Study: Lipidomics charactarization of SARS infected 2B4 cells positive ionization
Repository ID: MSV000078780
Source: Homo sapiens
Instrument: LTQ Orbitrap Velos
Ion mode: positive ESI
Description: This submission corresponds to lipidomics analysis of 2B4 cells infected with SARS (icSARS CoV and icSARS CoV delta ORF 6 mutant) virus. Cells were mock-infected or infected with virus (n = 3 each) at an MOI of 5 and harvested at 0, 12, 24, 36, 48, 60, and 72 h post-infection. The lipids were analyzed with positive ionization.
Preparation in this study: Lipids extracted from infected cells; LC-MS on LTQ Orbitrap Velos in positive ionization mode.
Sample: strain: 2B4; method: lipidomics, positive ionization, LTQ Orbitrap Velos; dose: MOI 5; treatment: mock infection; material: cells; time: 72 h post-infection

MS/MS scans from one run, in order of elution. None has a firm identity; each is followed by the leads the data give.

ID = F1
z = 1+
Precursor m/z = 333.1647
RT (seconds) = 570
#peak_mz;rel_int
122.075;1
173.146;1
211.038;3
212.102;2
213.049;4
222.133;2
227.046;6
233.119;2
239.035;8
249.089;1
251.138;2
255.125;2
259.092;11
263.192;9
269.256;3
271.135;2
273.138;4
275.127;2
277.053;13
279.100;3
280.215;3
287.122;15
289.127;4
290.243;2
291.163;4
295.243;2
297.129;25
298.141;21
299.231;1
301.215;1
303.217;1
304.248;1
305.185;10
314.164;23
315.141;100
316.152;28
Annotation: Tentative composition C17H26NaO5+. A better scan would help confirm this. Much of the strong signal is not assigned to this ion.

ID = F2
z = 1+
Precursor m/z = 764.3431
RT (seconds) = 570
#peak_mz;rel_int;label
101.023;8;C4H5O3+
113.059;100;C6H9O2+
135.079;7;C9H11O+
141.053;2;
159.064;15;C7H11O4+
161.012;2;
173.095;49;C12H13O+
175.059;5;C7H11O5+
184.072;7;
191.104;6;C12H15O2+
209.115;9;C12H17O3+
233.099;5;C10H17O6+
291.119;4;
305.153;8;C21H21O2+
309.130;5;C16H21O6+
331.402;2;
349.161;6;C19H25O6+
508.593;2;
605.544;4;
697.820;2;
Annotation: Ion C38H54NO15+, likely [M+NH4]+ of C38H50O15; structure open. (p = 0.73)

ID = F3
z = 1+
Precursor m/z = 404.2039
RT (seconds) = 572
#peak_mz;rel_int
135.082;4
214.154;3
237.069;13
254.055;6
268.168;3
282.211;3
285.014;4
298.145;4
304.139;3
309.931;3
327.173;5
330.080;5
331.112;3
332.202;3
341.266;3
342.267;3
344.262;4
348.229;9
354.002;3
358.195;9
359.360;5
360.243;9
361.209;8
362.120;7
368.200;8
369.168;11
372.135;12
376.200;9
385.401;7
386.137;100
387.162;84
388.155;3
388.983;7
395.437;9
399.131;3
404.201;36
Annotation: Tentative composition C22H30NO6+. A better scan would help confirm this. Much of the strong signal is not assigned to this ion.

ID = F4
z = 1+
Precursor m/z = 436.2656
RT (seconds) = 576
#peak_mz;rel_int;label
108.044;3;
135.079;12;C9H11O+
209.116;100;C12H17O3+
251.161;3;
269.126;2;
Annotation: Likely CC(C)OCC(O)COc1ccc(C(C)(C)c2ccc(OCC(O)CO)cc2)cc1 (C24H34O6, [M+NH4]+). Likely class: Benzene and substituted derivatives. (p = 0.78).
Ranked candidates for C24H34O6 [M+NH4]+: CC(C)OCC(O)COc1ccc(C(C)(C)c2ccc(OCC(O)CO)cc2)cc1: 0.78; not listed: 0.22

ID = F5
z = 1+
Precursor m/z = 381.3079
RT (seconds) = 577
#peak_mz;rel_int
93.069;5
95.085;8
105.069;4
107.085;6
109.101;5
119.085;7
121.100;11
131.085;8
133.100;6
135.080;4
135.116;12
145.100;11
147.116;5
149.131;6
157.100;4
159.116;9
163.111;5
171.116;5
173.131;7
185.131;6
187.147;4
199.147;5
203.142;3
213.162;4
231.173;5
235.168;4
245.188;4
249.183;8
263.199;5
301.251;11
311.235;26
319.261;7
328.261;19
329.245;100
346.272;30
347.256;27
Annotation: Losses from the precursor: H2O + NH3 to 346.272. Small ions: 173.131 C13H17+, 171.116 C13H15+, 159.116 C12H15+, 149.131 C11H17+, 147.116 C11H15+, 145.100 C11H13+, 135.116 C10H15+, 133.100 C10H13+, 131.085 C10H11+, 121.100 C9H13+, 119.085 C9H11+, 107.085 C8H11+, 95.085 C7H11+. Tentative formulas, best first: C22H41N2O3+ (score 0.16, explains 72%).

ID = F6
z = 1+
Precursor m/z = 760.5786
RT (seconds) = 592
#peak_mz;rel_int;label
183.999;100;C3H7NO6P+
184.960;3;
281.061;2;
429.142;2;
431.263;1;
496.353;1;
504.321;1;
549.624;2;
571.163;1;
575.506;87;
576.284;1;
605.606;3;
606.557;44;C35H77NO4P+
619.530;2;
623.536;2;
646.334;1;
662.593;2;
669.311;2;
697.204;2;
699.208;1;
700.484;1;
701.516;1;
707.495;2;
715.253;2;
716.472;2;
717.358;2;
725.250;9;
725.930;1;
742.431;13;
743.384;13;
744.191;2;
751.382;1;
751.987;1;
Annotation: Ion formula C42H83NO8P+; adduct and structure open. A better scan would help confirm this. (p = 0.94)

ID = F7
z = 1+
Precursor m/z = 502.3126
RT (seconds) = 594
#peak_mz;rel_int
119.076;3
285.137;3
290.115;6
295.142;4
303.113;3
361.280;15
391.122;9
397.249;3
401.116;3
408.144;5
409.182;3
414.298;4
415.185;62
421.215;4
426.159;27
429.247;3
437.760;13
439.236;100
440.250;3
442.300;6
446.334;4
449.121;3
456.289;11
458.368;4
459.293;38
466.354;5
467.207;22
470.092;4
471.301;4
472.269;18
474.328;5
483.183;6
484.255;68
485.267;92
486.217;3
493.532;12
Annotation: Tentative composition C29H44NO6+. A better scan would help confirm this. Much of the strong signal is not assigned to this ion.

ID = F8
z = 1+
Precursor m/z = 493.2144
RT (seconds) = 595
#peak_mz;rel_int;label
416.241;1;
423.288;1;
433.272;2;
437.176;2;
447.187;3;
449.196;1;
457.133;2;
458.168;27;
461.168;1;
463.180;1;
465.292;2;
474.458;2;
475.274;16;
476.189;100;C24H30NO9+
476.809;5;
484.407;5;
Annotation: Tentative composition C24H33N2O9+. (p = 0.81)

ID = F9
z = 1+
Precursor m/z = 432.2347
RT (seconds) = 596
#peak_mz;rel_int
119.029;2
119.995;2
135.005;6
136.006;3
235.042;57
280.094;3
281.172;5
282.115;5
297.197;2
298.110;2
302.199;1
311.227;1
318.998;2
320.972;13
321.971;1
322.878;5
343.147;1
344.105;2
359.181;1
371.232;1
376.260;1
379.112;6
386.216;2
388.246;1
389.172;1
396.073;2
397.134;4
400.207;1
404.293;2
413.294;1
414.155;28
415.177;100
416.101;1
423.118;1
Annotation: Tentative composition C24H34NO6+. A better scan would help confirm this. Much of the strong signal is not assigned to this ion.

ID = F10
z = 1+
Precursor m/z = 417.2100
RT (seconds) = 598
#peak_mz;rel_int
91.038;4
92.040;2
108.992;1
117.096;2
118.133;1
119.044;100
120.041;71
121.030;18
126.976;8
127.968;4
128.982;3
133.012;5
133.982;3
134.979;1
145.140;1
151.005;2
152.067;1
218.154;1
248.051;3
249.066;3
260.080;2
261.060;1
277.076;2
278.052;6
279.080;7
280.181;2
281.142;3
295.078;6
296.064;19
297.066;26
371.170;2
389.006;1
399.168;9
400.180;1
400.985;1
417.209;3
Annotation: Tentative formulas, best first: C21H29N4O5+ (score 0.23, explains 44%).

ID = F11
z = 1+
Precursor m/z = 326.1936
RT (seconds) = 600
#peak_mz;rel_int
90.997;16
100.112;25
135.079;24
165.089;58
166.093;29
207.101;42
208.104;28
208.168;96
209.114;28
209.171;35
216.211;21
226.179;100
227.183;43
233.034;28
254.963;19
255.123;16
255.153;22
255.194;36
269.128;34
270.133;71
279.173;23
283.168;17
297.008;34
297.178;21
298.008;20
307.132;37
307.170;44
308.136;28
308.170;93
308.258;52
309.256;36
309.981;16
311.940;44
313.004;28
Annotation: Ion formula C17H28NO5+; adduct and structure open. A better scan would help confirm this.

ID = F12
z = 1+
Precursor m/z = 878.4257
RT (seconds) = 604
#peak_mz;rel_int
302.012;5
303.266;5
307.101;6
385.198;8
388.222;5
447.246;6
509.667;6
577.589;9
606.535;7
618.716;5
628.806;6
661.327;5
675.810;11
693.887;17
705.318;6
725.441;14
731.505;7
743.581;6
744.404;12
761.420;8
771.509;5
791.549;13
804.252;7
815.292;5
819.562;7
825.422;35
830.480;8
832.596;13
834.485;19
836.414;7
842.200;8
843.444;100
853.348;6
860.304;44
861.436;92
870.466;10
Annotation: Tentative composition C48H64NO14+. This ion alone may not settle the call.

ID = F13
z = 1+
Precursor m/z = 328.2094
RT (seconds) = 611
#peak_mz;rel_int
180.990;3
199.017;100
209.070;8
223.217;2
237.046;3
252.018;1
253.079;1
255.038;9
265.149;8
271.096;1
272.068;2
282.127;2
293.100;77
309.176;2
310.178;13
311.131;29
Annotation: Tentative composition C17H30NO5+. A better scan would help confirm this. Much of the strong signal is not assigned to this ion.

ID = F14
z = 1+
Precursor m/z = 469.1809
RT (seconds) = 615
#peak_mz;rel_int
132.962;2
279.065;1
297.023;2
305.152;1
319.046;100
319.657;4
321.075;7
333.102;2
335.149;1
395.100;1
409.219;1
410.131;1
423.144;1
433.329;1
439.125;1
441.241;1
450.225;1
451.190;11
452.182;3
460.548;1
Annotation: Tentative composition C25H24F3N4O2+. A better scan would help confirm this.

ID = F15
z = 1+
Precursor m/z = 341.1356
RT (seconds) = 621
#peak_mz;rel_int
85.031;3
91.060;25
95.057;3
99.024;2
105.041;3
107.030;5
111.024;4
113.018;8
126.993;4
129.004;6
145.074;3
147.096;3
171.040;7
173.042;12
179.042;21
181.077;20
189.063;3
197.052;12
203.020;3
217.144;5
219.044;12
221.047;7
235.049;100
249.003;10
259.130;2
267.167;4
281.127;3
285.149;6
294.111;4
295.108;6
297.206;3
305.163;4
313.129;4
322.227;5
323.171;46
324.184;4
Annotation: Ion formula C20H21O5+; adduct and structure open. A better scan would help confirm this. Much of the strong signal is not assigned to this ion.

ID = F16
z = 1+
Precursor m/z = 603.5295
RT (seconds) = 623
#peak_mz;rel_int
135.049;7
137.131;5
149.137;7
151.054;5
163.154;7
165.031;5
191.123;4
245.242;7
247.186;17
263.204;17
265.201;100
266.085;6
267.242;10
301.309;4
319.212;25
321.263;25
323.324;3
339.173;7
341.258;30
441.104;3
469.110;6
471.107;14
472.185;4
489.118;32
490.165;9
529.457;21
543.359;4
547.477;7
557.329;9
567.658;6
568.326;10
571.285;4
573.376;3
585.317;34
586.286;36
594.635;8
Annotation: Tentative composition C39H71O4+. Much of the strong signal is not assigned to this ion.
